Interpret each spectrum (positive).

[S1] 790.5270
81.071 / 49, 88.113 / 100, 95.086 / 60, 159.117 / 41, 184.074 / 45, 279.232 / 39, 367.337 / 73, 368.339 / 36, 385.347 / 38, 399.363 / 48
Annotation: Low-mass fragments fit 159.117 C12H15+, 95.086 C7H11+, 88.113 C5H14N+, 81.071 C6H9+. RT 918 s.

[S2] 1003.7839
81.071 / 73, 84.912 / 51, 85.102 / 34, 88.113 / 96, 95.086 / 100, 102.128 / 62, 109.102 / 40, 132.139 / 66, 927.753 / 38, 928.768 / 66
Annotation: Low-mass fragments fit 132.139 C7H18NO+, 109.102 C8H13+, 102.128 C6H16N+, 95.086 C7H11+, 88.113 C5H14N+, 85.102 C6H13+, 81.071 C6H9+. RT 918 s.

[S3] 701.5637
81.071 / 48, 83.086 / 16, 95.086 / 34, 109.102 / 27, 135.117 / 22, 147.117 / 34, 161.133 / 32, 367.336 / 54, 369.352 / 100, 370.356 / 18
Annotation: Ranked ion formulas (unconfirmed): C39H77N2O8+ (100% of fragment height). Low-mass fragments fit 161.133 C12H17+, 147.117 C11H15+, 135.117 C10H15+, 109.102 C8H13+, 95.086 C7H11+, 83.086 C6H11+, 81.071 C6H9+. RT 919 s.

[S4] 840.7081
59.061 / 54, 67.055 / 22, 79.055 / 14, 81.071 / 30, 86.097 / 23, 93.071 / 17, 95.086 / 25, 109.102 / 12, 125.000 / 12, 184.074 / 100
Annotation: Low-mass fragments fit 109.102 C8H13+, 95.086 C7H11+, 93.071 C7H9+, 86.097 C5H12N+, 81.071 C6H9+, 79.055 C6H7+, 67.055 C5H7+, 59.061 C2H7N2+. RT 919 s.

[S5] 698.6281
57.071 / 8 "C4H9+", 59.061 / 80, 71.086 / 11 "C5H11+", 81.071 / 6 "C6H9+", 85.102 / 8 "C6H13+", 95.086 / 7 "C7H11+", 341.305 / 100 "C21H41O3+", 342.309 / 14
Annotation: Tentative composition C42H84NO6+. (p = 0.54). RT 920 s.

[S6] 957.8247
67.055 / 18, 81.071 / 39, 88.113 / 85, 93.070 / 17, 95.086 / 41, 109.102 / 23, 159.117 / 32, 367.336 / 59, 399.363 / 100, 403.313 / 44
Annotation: Low-mass fragments fit 159.117 C12H15+, 109.102 C8H13+, 95.086 C7H11+, 93.070 C7H9+, 88.113 C5H14N+, 81.071 C6H9+, 67.055 C5H7+. RT 921 s.

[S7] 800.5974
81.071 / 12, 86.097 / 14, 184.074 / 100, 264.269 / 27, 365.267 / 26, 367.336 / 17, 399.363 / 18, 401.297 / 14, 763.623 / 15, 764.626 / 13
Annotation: Precursor loses HCl to 764.626. Low-mass fragments fit 86.097 C5H12N+, 81.071 C6H9+. RT 921 s.

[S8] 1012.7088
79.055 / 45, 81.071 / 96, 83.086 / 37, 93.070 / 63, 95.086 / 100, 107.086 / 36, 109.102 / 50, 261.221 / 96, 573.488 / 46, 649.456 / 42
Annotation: Low-mass fragments fit 109.102 C8H13+, 107.086 C8H11+, 95.086 C7H11+, 93.070 C7H9+, 83.086 C6H11+, 81.071 C6H9+, 79.055 C6H7+. RT 921 s.

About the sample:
Source: Homo sapiens
Mass spectrometer: Q-Exactive
Preparation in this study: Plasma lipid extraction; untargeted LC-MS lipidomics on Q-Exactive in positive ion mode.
Clinical group: normal control
Material: plasma
Method: positive mode LC-MS, Q-Exactive
Dataset: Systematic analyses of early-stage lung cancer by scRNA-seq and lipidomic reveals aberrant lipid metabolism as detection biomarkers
